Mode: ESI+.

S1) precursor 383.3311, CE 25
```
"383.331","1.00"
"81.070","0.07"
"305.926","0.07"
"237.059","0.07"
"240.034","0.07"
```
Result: Tentative composition C27H43O+. A better scan would help confirm this. Observed at 6.2 min.

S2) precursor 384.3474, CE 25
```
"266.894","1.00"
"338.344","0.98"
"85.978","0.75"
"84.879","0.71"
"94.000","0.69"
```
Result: Tentative composition C23H46NO3+. Observed at 6.2 min.

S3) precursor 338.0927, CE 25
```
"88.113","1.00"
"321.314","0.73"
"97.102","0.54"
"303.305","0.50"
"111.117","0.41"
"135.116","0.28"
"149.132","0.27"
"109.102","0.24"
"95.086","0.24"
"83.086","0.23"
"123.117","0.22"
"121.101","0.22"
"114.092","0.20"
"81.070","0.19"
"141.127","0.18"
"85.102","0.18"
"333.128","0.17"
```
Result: Fragments with one fitting formula: 123.117 C9H15+, 121.101 C9H13+, 114.092 C6H12NO+, 111.117 C8H15+, 109.102 C8H13+, 97.102 C7H13+, 95.086 C7H11+, 88.113 C5H14N+, 85.102 C6H13+, 83.086 C6H11+, 81.070 C6H9+. No confident formula. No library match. The spectrum may be mixed. Observed at 6.2 min.

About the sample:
Organism: Homo sapiens
MS platform: Thermo Q Exactive Orbitrap
Sample metadata: strain: RCC4; genotype: STBD1 knockdown (shSTBD1); method: positive ion mode; extract: methanol-chloroform lipid extraction; material: renal cancer cells; medium: DMEM with 10% fetal bovine serum
Title: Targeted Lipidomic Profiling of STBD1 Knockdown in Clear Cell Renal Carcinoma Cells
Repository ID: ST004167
